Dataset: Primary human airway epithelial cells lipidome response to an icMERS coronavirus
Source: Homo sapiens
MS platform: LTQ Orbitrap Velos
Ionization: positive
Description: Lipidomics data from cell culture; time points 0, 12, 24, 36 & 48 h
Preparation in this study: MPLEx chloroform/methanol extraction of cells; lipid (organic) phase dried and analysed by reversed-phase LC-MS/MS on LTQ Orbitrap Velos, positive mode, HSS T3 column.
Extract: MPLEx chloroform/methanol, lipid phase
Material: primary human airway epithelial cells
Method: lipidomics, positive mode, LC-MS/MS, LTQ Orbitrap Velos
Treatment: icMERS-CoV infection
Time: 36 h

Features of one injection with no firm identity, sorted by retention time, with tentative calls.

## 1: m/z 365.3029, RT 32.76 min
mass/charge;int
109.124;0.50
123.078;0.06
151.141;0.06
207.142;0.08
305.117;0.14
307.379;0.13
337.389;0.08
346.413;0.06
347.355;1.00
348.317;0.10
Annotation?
Composition C23H41O3+; not identified further. This scan alone may not settle the call.

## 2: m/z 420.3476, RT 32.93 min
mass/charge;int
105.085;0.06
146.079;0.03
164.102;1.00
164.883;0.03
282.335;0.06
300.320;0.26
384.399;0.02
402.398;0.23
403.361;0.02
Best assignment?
Best ion formula, uncertain: C26H46NO3+. Some main peaks are unassigned, so the spectrum may be mixed.

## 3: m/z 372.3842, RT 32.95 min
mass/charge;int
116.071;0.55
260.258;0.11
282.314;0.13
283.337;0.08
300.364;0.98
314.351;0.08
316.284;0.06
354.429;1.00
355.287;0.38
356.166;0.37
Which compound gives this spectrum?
Best ion formula, uncertain: C23H50NO2+. This scan alone may not settle the call.

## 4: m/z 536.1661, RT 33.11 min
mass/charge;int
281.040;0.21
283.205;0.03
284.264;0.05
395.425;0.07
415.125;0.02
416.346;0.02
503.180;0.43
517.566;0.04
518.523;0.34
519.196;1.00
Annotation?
Likely siloxane background ion. This scan alone may not settle the call.

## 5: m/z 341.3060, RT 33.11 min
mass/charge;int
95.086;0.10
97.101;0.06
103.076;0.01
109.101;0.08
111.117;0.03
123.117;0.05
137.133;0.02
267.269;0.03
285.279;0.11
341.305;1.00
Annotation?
Likely the lipid MG 18:0 (C21H42O4, [M+H-H2O]+).
Annotated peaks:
341.305 = C21H41O3+ (precursor)
285.279 = C18H37O2+ (C3H4O lost)
267.269 = C18H35O+ (C3H6O2 lost)
137.133 = C10H17+
123.117 = C9H15+
111.117 = C8H15+
109.101 = C8H13+
103.076 = C5H11O2+
97.101 = C7H13+
95.086 = C7H11+

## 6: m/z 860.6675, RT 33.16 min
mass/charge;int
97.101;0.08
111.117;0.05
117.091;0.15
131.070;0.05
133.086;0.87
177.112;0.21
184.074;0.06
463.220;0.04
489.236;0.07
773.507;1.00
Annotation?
C44H94NO14+; most likely C44H90O14 as [M+NH4]+. No structure assigned.
Annotated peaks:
177.112 = C8H17O4+
133.086 = C6H13O3+
131.070 = C6H11O3+
117.091 = C6H13O2+
111.117 = C8H15+
97.101 = C7H13+
Ranked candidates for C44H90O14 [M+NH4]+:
44% CCCCCCCCCCCCCCCCCCOCCOCCOCCOCCOCCOCCOCCOCCOCCOCCOCCOCCOCCO
56% none of these

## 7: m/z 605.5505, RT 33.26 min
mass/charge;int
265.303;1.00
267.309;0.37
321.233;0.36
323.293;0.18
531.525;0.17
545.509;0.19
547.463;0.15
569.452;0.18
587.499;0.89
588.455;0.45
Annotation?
Best ion formula, uncertain: C39H73O4+.

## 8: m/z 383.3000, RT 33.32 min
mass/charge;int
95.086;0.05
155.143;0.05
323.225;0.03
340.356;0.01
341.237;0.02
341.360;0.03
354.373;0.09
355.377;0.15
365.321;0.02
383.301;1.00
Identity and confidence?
Low-mass fragments fit 155.143 C10H19O+, 95.086 C7H11+. No formula scored well. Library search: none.

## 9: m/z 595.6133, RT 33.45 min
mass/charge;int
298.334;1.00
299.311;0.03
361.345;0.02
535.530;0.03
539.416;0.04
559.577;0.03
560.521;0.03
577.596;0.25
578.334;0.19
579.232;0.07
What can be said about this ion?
Best ion formula, uncertain: C38H79N2O2+. This scan alone may not settle the call.

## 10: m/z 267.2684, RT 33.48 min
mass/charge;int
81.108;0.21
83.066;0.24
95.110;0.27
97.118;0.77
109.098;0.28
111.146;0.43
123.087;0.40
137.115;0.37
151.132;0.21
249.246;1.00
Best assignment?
Best ion formula, uncertain: C18H35O+. Some main peaks are unassigned, so the spectrum may be mixed.

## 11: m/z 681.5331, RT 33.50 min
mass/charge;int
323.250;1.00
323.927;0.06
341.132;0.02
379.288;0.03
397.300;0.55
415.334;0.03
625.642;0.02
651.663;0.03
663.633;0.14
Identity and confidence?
Ranked ion formulas (unconfirmed): C39H74N2O5P+, score 0.10. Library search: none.

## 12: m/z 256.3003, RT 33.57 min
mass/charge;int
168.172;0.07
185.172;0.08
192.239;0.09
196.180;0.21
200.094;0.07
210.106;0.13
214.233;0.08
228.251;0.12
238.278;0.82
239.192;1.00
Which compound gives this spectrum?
Best ion formula, uncertain: C17H38N+. Some main peaks are unassigned, so the spectrum may be mixed.

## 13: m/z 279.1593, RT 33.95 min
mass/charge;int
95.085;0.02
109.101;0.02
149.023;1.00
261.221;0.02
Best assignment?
C16H23O4+; most likely C16H22O4 as [M+H]+. No structure assigned. Class: Benzene and substituted derivatives.
Annotated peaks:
149.023 = C8H5O3+
Ranked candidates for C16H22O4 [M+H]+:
30% Dibutyl phthalate, CCCCOC(=O)c1ccccc1C(=O)OCCCC
7% Diisobutyl phthalate, CC(C)COC(=O)c1ccccc1C(=O)OCC(C)C
5% MEHP, CCCCC(CC)COC(=O)c1ccccc1C(=O)O
58% none of these

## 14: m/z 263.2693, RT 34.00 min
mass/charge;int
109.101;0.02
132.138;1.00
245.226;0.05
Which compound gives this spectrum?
Best ion formula, uncertain: C14H35N2O2+.
Annotated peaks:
132.138 = C7H18NO+

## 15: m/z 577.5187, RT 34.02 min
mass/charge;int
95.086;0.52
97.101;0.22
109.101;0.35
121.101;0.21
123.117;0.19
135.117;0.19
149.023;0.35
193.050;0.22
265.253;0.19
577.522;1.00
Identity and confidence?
C37H69O4+; most likely C37H70O5 as [M+H-H2O]+. No structure assigned. Class: Glycerolipids.
Annotated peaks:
577.522 = C37H69O4+ (precursor)
265.253 = C18H33O+
135.117 = C10H15+
123.117 = C9H15+
121.101 = C9H13+
109.101 = C8H13+
97.101 = C7H13+
95.086 = C7H11+

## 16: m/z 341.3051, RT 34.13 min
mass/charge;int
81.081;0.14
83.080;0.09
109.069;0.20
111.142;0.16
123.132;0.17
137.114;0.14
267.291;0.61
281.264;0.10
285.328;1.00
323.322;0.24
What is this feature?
Best ion formula, uncertain: C21H41O3+. This scan alone may not settle the call. Some main peaks are unassigned, so the spectrum may be mixed.

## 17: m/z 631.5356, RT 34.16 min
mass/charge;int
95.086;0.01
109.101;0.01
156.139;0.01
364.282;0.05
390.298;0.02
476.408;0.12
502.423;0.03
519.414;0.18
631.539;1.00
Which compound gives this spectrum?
Likely inorganic or metal-containing ion. This scan alone may not settle the call.

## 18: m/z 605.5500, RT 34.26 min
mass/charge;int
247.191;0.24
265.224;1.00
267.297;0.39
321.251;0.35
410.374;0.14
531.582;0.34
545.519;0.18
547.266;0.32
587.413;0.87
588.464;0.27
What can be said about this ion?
Composition C39H73O4+; not identified further. This scan alone may not settle the call.

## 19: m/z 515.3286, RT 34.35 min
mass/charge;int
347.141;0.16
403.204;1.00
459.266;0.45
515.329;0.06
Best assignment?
C31H48O4P+; most likely C31H47O4P as [M+H]+. No structure assigned.
Annotated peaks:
515.329 = C31H48O4P+ (precursor)
459.266 = C27H40O4P+ (C4H8 lost)
403.204 = C23H32O4P+
347.141 = C19H24O4P+

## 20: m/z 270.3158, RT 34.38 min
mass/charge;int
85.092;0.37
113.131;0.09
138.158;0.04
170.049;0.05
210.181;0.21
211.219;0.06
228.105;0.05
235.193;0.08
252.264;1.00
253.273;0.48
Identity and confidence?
Best ion formula, uncertain: C18H40N+.

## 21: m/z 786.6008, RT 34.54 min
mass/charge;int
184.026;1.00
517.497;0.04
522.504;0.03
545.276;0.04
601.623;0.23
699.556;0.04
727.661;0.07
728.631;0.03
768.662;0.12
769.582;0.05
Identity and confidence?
Best ion formula, uncertain: C44H85NO8P+. Some main peaks are unassigned, so the spectrum may be mixed.

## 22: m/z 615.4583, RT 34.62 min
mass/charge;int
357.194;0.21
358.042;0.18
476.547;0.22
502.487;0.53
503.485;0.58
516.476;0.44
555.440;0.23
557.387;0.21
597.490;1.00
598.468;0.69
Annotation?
Best ion formula, uncertain: C33H63N2O8+. This scan alone may not settle the call. Some main peaks are unassigned, so the spectrum may be mixed.

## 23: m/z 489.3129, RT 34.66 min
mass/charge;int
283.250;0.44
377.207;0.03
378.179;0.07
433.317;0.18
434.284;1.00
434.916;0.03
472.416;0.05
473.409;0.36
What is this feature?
Best ion formula, uncertain: C29H46O4P+. This scan alone may not settle the call.

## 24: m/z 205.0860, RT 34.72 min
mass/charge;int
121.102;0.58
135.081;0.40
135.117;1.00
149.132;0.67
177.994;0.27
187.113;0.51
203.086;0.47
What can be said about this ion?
Best ion formula, uncertain: C12H13O3+. This spectrum alone may not be enough to confirm it.

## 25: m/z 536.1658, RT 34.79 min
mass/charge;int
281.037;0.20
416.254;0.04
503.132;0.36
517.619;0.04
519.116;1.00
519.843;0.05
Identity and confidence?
Likely siloxane background ion. This scan alone may not settle the call.

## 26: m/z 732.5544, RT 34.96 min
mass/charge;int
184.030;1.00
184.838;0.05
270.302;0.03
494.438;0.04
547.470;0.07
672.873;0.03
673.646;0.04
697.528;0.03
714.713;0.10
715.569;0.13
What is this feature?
Best ion formula, uncertain: C40H79NO8P+.
Annotated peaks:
547.470 = C35H63O4+

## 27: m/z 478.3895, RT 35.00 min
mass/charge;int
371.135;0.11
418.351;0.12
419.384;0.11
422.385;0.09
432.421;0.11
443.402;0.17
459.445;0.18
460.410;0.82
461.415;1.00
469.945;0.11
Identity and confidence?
Best ion formula, uncertain: C29H52NO4+. This scan alone may not settle the call. Some main peaks are unassigned, so the spectrum may be mixed.

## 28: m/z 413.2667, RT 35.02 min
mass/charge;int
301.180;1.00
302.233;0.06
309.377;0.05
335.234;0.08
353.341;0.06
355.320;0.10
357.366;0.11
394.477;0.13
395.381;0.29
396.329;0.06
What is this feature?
Best ion formula, uncertain: C24H38NaO4+.
Annotated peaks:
335.234 = C22H32NaO+ (C2H6O3 lost)
301.180 = C19H25O3+

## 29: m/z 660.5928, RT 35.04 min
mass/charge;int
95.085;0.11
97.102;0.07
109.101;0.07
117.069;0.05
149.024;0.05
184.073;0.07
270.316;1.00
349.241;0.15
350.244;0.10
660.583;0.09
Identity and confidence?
Best ion formula, uncertain: C42H78NO4+.
Annotated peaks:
270.316 = C18H40N+
149.024 = C8H5O3+
117.069 = C9H9+
109.101 = C8H13+
97.102 = C7H13+
95.085 = C7H11+
Ranked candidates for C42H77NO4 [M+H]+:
25% CCCCCCCCCCCCCCCCCCNC(=O)CCC(C)C1CCC2C3C(O)CC4CC(O)CCC4(C)C3CC(O)C12C
11% CCCCCCCCCCCCCCCCCCNC(=O)CCC(C)C1CCC2C3C(O)C(O)C4CC(O)CCC4(C)C3CCC12C (in silico)
64% none of these

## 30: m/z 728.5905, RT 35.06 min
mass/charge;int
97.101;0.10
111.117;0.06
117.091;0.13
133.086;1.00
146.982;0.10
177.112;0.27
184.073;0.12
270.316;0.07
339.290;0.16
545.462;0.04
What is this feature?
[M+NH4]+ of C38H78O11; a weak lead is CCCCCCCCCCCCCCCCCCOCCOCCOCCOCCOCCOCCOCCOCCOCCOCCO or something close to it.
Annotated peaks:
339.290 = C21H39O3+
270.316 = C18H40N+
184.073 = C9H12O4+•
117.091 = C6H13O2+
111.117 = C8H15+
97.101 = C7H13+
Ranked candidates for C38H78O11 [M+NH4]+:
67% CCCCCCCCCCCCCCCCCCOCCOCCOCCOCCOCCOCCOCCOCCOCCOCCO
33% none of these

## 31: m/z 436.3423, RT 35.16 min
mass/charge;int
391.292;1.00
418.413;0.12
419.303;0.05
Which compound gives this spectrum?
Best ion formula, uncertain: C26H46NO4+. This scan alone may not settle the call. Some main peaks are unassigned, so the spectrum may be mixed.

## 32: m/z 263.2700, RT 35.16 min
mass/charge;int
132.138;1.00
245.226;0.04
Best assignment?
Best ion formula, uncertain: C14H35N2O2+.
Annotated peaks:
132.138 = C7H18NO+

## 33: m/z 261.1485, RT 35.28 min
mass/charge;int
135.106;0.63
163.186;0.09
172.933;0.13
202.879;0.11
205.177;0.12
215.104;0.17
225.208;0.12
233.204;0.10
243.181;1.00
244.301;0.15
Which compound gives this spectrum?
Composition C16H21O3+; not identified further. This scan alone may not settle the call. Some main peaks are unassigned, so the spectrum may be mixed.

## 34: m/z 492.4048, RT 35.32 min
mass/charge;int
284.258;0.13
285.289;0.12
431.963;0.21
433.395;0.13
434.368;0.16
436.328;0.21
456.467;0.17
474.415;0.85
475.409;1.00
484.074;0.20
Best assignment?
Best ion formula, uncertain: C30H54NO4+. Some main peaks are unassigned, so the spectrum may be mixed.
